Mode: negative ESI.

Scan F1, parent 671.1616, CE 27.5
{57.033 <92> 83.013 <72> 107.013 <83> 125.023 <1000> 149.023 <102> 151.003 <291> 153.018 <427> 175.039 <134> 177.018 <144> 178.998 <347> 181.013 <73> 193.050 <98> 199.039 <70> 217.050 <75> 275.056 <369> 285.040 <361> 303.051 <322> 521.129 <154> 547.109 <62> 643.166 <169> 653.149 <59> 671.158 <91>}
Ion C32H31O16-, likely [M-H]- of C32H32O16; structure open.

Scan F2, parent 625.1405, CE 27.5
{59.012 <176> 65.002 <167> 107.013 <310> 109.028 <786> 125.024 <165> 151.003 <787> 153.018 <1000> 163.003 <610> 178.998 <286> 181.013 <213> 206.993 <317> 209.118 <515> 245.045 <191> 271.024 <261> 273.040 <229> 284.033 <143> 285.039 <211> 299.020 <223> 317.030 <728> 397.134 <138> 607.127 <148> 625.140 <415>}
Ion C27H29O17-, likely [M-H]- of C27H30O17; structure open.

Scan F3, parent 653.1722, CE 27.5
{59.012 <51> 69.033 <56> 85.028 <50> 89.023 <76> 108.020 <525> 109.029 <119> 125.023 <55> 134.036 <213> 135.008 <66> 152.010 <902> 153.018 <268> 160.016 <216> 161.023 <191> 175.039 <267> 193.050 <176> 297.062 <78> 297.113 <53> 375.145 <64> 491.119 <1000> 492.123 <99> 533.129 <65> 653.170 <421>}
Ion C29H33O17-, likely [M-H]- of C29H34O17; structure open.

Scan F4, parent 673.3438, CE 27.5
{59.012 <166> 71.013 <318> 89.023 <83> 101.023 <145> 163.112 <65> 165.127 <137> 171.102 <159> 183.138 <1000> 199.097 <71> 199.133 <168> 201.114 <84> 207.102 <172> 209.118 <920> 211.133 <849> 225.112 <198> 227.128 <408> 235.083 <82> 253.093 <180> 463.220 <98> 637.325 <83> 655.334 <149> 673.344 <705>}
Tentatively the lipid MGDG 24:4;O4 (C33H54O14, [M-H]-). (p = 0.50).
Peak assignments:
- m/z 673.344 precursor
- m/z 655.334 C33H51O13- loss of H2O
- m/z 637.325 C33H49O12- loss of 2 H2O
- m/z 463.220 C21H35O11-
- m/z 253.093 C9H17O8-
- m/z 235.083 C9H15O7-
- m/z 211.133 C12H19O3-
- m/z 209.118 C12H17O3-
- m/z 207.102 C12H15O3-
- m/z 201.114 C10H17O4-
- m/z 183.138 C11H19O2-

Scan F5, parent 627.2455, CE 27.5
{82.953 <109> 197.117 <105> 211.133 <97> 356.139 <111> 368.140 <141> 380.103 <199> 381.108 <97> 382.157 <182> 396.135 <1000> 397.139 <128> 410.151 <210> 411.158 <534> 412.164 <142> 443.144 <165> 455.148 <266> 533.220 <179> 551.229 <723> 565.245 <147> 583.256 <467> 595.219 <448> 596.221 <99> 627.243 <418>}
Losses from the precursor: CH4O to 595.219, CO2 to 583.256. No formula scored well. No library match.

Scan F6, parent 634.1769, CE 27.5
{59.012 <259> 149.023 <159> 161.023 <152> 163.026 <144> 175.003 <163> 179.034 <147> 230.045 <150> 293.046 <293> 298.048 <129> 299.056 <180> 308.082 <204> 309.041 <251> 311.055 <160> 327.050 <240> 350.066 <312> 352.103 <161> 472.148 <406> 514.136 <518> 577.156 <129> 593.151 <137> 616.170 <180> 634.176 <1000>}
No formula scored well. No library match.

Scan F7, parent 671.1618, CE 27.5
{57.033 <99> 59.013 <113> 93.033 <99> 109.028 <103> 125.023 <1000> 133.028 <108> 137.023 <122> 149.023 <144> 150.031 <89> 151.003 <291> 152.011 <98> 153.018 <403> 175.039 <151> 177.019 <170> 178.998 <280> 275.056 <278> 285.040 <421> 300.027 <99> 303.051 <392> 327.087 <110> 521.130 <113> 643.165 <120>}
Ion C32H31O16-, likely [M-H]- of C32H32O16; structure open.

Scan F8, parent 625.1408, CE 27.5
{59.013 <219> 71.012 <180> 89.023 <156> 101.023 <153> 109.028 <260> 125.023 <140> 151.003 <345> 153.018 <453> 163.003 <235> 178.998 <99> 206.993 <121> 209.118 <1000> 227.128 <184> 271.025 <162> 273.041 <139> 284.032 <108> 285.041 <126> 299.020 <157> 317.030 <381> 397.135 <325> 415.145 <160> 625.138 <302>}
Ion C27H29O17-, likely [M-H]- of C27H30O17; structure open.

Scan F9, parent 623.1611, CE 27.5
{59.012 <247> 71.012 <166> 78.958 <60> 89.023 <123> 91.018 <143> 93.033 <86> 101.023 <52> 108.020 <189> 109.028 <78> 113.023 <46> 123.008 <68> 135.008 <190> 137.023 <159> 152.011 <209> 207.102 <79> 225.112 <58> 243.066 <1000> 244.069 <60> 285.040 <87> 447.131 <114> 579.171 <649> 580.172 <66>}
Losses from the precursor: CO2 to 579.171, C6H8O6 to 447.131. By mass alone: 108.020 C4H2N3O-. No formula scored well. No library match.

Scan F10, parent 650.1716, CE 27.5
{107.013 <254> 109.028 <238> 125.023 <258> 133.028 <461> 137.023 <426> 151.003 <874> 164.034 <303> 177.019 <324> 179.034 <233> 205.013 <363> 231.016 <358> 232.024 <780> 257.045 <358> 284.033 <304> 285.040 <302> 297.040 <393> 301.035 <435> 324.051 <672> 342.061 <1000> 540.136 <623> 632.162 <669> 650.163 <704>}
Losses from the precursor: H2O to 632.162. No formula scored well. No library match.

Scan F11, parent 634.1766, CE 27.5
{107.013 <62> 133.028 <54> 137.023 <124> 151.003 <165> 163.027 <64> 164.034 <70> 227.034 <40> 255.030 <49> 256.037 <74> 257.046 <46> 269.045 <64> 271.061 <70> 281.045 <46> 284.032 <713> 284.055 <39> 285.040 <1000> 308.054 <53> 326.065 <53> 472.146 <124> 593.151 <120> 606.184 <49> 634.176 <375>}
Tentative composition C29H32NO15-. (p = 0.63).
Peak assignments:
- m/z 634.176 precursor
- m/z 606.184 C28H32NO14- loss of CO
- m/z 593.151 C27H29O15- loss of C2H3N
- m/z 472.146 C20H26NO12-
- m/z 285.040 C15H9O6-
- m/z 284.032 C15H8O6-•
- m/z 281.045 C16H9O5-
- m/z 271.061 C15H11O5-
- m/z 269.045 C15H9O5-
- m/z 257.046 C14H9O5-

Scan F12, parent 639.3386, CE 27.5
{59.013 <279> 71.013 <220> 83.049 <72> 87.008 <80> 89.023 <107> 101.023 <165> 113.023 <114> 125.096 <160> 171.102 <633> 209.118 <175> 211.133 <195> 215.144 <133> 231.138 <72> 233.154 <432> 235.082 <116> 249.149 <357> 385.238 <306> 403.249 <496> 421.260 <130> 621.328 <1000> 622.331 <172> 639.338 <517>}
Tentative composition C33H51O12-. (p = 0.63).
Peak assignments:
- m/z 639.338 precursor
- m/z 621.328 C33H49O11- loss of H2O
- m/z 421.260 C24H37O6-
- m/z 403.249 C24H35O5-
- m/z 385.238 C24H33O4-
- m/z 249.149 C15H21O3-
- m/z 235.082 C9H15O7-
- m/z 233.154 C15H21O2-
- m/z 215.144 C15H19O-
- m/z 211.133 C12H19O3-
- m/z 209.118 C12H17O3-

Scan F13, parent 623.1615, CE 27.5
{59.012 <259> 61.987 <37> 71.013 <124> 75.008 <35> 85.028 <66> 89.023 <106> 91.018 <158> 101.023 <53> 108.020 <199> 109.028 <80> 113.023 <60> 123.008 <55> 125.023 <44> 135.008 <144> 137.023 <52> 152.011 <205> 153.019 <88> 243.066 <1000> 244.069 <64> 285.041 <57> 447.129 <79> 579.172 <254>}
Losses from the precursor: CO2 to 579.172. By mass alone: 108.020 C4H2N3O-. No formula scored well. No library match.

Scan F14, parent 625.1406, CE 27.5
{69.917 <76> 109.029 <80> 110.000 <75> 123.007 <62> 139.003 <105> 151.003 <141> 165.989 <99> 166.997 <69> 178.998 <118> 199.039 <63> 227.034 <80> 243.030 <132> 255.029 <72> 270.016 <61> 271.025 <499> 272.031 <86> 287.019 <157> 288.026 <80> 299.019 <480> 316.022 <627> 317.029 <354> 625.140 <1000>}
[M-H]- of C27H30O17; probably myricetin-3-rutinoside, CC1OC(OCC2OC(Oc3c(-c4cc(O)c(O)c(O)c4)oc4cc(O)cc(O)c4c3=O)C(O)C(O)C2O)C(O)C(O)C1O or a near isomer. (p = 0.78).
Peak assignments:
- m/z 625.140 precursor
- m/z 316.022 C15H8O8-•
- m/z 243.030 C13H7O5-
- m/z 199.039 C12H7O3-

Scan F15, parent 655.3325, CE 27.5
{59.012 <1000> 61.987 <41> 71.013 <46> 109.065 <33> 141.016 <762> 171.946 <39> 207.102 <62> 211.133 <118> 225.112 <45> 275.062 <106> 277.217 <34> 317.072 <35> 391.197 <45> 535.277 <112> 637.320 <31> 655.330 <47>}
Tentative composition C33H51O13-. This spectrum alone may not be enough to confirm it.

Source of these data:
Study organism: Wisteria sinensis
Mass spectrometer: Q Exactive
Title: Reference metabolome of Wisteria sinensis, several tissues, redundant spectra removed
